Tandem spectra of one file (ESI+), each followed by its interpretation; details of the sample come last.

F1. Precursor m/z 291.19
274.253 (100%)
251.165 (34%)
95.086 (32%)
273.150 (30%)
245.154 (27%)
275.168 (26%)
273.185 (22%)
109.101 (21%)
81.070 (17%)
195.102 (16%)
Low-mass fragments fit 109.101 C8H13+, 95.086 C7H11+, 81.070 C6H9+. No confident formula. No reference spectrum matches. RT 9.7 min.

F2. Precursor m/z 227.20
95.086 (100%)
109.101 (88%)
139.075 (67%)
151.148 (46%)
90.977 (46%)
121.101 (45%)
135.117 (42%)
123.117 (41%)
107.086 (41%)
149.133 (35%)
Low-mass fragments fit 151.148 C11H19+, 123.117 C9H15+, 109.101 C8H13+, 95.086 C7H11+. No confident formula. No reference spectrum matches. RT 9.7 min.

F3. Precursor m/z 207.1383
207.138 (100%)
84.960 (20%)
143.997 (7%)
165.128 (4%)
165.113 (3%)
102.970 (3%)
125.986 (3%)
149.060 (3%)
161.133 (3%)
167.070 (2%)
Low-mass fragments fit 161.133 C12H17+. No confident formula. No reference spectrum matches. RT 9.7 min.

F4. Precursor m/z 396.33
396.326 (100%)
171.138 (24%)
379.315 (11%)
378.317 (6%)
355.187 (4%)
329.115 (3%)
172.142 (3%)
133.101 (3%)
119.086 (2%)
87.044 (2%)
Low-mass fragments fit 133.101 C10H13+, 119.086 C9H11+, 87.044 C4H7O2+. No confident formula. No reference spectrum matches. RT 9.7 min.

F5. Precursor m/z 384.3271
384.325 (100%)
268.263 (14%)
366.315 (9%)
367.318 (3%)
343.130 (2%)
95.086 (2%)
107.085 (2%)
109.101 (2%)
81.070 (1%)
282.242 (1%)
Low-mass fragments fit 95.086 C7H11+, 81.070 C6H9+. No confident formula. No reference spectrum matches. RT 9.8 min.

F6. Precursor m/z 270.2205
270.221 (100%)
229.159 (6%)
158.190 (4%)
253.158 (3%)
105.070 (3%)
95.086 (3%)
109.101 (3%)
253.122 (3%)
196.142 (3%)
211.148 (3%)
Low-mass fragments fit 109.101 C8H13+, 105.070 C8H9+, 95.086 C7H11+. No confident formula. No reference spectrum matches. RT 9.8 min.

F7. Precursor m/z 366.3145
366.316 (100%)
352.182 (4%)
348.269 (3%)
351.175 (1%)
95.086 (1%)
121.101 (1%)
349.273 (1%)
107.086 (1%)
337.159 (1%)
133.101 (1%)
Low-mass fragments fit 133.101 C10H13+, 107.086 C8H11+, 95.086 C7H11+. No confident formula. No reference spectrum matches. RT 9.8 min.

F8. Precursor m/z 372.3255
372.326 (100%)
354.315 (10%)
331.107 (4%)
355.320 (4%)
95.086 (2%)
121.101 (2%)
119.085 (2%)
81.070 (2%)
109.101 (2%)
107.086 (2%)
Low-mass fragments fit 121.101 C9H13+, 119.085 C9H11+, 109.101 C8H13+, 107.086 C8H11+, 95.086 C7H11+, 81.070 C6H9+. No confident formula. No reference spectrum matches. RT 9.8 min.

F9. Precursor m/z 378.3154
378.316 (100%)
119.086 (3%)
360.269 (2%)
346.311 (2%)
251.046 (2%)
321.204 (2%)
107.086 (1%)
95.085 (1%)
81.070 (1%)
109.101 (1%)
Low-mass fragments fit 119.086 C9H11+, 109.101 C8H13+, 107.086 C8H11+, 81.070 C6H9+. No confident formula. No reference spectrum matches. RT 9.9 min.

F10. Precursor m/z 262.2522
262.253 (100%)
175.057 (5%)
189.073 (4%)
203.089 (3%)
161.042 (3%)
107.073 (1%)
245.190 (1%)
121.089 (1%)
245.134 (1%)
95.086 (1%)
Low-mass fragments fit 95.086 C7H11+. No confident formula. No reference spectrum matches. RT 9.9 min.

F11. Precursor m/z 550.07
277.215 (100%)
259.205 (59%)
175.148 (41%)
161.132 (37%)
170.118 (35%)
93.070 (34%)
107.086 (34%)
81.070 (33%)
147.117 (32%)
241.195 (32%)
Low-mass fragments fit 161.132 C12H17+, 147.117 C11H15+, 107.086 C8H11+, 93.070 C7H9+, 81.070 C6H9+. No confident formula. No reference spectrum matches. RT 10.0 min.

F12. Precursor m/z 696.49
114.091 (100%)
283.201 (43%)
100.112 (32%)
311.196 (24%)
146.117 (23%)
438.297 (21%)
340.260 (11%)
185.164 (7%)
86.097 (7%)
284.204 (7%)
Low-mass fragments fit 100.112 C6H14N+, 86.097 C5H12N+. No confident formula. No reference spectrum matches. RT 10.0 min.

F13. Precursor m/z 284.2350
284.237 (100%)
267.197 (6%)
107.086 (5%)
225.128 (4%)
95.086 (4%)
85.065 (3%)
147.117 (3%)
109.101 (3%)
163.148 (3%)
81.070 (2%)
Low-mass fragments fit 147.117 C11H15+, 109.101 C8H13+, 107.086 C8H11+, 95.086 C7H11+, 81.070 C6H9+. No confident formula. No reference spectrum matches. RT 10.0 min.

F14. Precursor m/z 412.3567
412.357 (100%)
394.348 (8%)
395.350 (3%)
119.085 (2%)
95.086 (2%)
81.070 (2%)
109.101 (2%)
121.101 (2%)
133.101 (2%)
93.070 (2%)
Low-mass fragments fit 109.101 C8H13+, 95.086 C7H11+, 93.070 C7H9+, 81.070 C6H9+. No confident formula. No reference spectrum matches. RT 10.0 min.

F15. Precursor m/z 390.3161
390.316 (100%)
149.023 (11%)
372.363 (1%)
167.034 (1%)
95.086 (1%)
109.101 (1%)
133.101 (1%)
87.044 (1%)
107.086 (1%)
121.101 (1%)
Low-mass fragments fit 121.101 C9H13+, 109.101 C8H13+, 107.086 C8H11+, 95.086 C7H11+, 87.044 C4H7O2+. No confident formula. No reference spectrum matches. RT 10.0 min.

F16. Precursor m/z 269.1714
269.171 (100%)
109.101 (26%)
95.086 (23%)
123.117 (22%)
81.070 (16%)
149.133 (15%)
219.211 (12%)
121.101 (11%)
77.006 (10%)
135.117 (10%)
No confident formula. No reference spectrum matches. RT 10.0 min.

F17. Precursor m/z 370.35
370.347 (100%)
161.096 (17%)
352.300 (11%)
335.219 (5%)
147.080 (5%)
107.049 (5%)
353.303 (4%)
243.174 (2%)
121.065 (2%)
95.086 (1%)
Low-mass fragments fit 95.086 C7H11+. No confident formula. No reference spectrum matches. RT 10.0 min.

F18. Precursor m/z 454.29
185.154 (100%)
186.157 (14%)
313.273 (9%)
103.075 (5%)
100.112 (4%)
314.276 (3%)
No confident formula. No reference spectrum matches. RT 10.2 min.

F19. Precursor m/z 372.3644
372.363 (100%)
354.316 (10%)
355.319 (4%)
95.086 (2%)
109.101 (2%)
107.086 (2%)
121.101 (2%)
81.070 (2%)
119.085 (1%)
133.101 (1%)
Low-mass fragments fit 133.101 C10H13+, 121.101 C9H13+, 109.101 C8H13+, 107.086 C8H11+, 95.086 C7H11+, 81.070 C6H9+. No confident formula. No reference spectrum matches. RT 10.2 min.

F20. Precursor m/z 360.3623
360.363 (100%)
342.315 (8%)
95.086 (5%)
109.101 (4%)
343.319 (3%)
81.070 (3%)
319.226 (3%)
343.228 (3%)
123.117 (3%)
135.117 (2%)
Low-mass fragments fit 135.117 C10H15+, 123.117 C9H15+, 109.101 C8H13+, 95.086 C7H11+, 81.070 C6H9+. No confident formula. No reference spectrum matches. RT 10.2 min.

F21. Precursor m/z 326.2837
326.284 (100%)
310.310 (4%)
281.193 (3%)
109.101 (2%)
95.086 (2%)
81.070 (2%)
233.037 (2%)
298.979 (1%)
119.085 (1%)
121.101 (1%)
Low-mass fragments fit 121.101 C9H13+, 119.085 C9H11+, 109.101 C8H13+, 95.086 C7H11+, 81.070 C6H9+. No confident formula. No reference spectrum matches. RT 10.3 min.

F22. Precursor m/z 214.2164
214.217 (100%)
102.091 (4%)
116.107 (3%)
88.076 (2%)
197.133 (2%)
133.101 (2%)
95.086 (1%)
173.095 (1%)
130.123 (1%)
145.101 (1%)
Low-mass fragments fit 88.076 C4H10NO+. No confident formula. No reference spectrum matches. RT 10.3 min.

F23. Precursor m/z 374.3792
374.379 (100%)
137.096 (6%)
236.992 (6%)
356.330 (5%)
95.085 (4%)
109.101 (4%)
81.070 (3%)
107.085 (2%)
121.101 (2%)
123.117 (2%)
Low-mass fragments fit 123.117 C9H15+, 95.085 C7H11+, 81.070 C6H9+. No confident formula. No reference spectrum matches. RT 10.3 min.

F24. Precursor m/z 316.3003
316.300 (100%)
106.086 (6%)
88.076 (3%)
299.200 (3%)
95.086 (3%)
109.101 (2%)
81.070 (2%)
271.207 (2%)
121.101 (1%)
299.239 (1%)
Low-mass fragments fit 109.101 C8H13+, 106.086 C4H12NO2+, 95.086 C7H11+, 88.076 C4H10NO+, 81.070 C6H9+. No confident formula. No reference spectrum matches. RT 10.3 min.

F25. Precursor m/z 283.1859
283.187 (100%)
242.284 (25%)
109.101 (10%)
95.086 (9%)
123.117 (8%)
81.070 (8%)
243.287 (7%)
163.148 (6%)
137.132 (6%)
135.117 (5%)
Low-mass fragments fit 163.148 C12H19+, 137.132 C10H17+, 135.117 C10H15+, 123.117 C9H15+, 109.101 C8H13+, 95.086 C7H11+, 81.070 C6H9+. No confident formula. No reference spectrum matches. RT 10.4 min.

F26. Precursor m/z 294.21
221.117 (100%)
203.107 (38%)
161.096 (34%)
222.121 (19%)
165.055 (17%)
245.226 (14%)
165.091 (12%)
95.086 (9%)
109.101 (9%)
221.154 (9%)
No confident formula. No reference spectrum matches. RT 10.4 min.

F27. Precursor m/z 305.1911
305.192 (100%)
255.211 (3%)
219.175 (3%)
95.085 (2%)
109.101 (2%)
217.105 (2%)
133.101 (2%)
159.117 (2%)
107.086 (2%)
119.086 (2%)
Low-mass fragments fit 159.117 C12H15+, 133.101 C10H13+, 119.086 C9H11+, 109.101 C8H13+, 107.086 C8H11+. No confident formula. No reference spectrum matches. RT 10.4 min.

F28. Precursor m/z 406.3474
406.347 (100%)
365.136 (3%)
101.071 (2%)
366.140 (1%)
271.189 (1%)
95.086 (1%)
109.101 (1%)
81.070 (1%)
Low-mass fragments fit 109.101 C8H13+, 101.071 C4H9N2O+, 95.086 C7H11+, 81.070 C6H9+. No confident formula. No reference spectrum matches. RT 10.5 min.

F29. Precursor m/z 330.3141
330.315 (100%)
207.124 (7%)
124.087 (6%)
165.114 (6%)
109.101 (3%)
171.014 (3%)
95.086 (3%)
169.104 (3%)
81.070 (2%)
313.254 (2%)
Low-mass fragments fit 109.101 C8H13+, 95.086 C7H11+, 81.070 C6H9+. No confident formula. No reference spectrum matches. RT 10.5 min.

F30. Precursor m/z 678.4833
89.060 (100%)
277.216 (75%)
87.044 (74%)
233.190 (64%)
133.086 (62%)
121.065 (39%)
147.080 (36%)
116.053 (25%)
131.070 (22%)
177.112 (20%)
Low-mass fragments fit 89.060 C4H9O2+, 87.044 C4H7O2+. Commonly read as 89.060 (polyethylene glycol unit), though other structures fit. No confident formula. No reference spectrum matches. RT 10.5 min.

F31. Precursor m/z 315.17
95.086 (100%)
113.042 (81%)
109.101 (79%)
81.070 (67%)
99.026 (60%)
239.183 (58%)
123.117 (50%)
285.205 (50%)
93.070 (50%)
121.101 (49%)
Low-mass fragments fit 123.117 C9H15+, 121.101 C9H13+, 109.101 C8H13+, 95.086 C7H11+, 93.070 C7H9+, 81.070 C6H9+. No confident formula. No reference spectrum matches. RT 10.5 min.

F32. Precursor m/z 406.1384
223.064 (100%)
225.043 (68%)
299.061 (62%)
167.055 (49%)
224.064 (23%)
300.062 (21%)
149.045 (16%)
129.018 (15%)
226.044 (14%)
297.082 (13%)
Reads as siloxane background ion. RT 10.5 min.

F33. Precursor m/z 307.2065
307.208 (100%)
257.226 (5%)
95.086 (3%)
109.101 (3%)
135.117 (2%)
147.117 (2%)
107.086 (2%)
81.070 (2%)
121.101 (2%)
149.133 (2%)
Low-mass fragments fit 149.133 C11H17+, 135.117 C10H15+, 121.101 C9H13+, 109.101 C8H13+, 107.086 C8H11+, 95.086 C7H11+, 81.070 C6H9+. No confident formula. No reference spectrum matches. RT 10.5 min.

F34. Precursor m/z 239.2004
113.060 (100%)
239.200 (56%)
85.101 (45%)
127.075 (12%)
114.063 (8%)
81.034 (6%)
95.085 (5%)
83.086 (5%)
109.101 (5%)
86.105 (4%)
Low-mass fragments fit 95.085 C7H11+, 85.101 C6H13+. No confident formula. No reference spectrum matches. RT 10.6 min.

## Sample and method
Source given for the study: environmental samples
Acquired on: Q Exactive
Preparation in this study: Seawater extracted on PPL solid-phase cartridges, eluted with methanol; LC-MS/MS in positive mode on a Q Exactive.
Material: seawater dissolved organic matter
Method: positive mode
Extract: PPL solid-phase extraction
Project: Marine DOM Hawaii K-Bay Survey
Accession: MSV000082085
